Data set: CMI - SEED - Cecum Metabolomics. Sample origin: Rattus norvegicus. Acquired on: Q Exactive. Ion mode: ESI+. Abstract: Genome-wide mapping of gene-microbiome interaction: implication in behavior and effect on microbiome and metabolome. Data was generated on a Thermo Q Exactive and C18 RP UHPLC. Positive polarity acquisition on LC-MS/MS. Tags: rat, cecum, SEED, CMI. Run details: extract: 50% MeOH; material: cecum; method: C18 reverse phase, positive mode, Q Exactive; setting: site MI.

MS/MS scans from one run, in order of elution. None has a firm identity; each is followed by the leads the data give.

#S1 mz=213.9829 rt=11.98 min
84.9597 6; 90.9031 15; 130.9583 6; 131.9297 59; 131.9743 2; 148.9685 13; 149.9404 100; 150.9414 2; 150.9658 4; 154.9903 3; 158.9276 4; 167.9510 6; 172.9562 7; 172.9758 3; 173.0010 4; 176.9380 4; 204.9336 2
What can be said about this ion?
Reads as inorganic or metal-containing ion. Confidence 0.80.

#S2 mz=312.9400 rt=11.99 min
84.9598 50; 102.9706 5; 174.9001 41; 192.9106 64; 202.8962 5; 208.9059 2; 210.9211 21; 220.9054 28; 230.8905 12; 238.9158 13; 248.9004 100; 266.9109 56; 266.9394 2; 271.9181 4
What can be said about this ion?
Reads as inorganic or metal-containing ion. Confidence 0.80.

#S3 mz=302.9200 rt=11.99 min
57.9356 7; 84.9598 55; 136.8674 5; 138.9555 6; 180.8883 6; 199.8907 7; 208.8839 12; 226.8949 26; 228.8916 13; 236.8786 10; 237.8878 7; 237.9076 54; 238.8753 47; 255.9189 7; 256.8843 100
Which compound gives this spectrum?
Reads as inorganic or metal-containing ion. Confidence 0.80.

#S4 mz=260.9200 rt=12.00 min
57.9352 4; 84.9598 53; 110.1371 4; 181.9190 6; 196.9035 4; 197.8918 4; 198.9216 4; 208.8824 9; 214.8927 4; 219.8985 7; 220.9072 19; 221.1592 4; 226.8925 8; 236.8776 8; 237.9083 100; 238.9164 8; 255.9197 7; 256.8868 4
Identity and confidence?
Reads as inorganic or metal-containing ion. Confidence 0.80.

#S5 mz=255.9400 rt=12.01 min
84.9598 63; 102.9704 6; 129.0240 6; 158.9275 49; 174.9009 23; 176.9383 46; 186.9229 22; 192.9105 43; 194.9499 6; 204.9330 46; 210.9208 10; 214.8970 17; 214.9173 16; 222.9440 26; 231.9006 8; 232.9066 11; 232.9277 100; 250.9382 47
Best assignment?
Reads as inorganic or metal-containing ion. Confidence 0.80.

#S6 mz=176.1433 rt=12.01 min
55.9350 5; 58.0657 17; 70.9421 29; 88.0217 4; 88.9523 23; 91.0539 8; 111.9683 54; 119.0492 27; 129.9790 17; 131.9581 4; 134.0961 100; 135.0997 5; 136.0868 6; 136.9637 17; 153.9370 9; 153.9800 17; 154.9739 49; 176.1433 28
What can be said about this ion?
Ion formula C12H18N+; adduct and structure open. This scan alone may not settle the call. Some main peaks are unassigned, so the spectrum may be mixed.

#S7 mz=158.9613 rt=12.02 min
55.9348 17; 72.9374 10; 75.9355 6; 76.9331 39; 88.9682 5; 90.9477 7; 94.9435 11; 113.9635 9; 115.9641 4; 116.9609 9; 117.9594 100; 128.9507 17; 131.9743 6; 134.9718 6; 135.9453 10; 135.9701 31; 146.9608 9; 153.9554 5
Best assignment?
Reads as inorganic or metal-containing ion. Confidence 0.80.

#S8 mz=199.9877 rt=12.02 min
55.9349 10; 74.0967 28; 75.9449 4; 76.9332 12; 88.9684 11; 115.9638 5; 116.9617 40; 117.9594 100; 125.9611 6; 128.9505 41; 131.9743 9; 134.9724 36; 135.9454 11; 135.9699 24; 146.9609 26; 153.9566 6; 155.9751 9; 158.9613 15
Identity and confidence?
Reads as inorganic or metal-containing ion. Confidence 0.80.
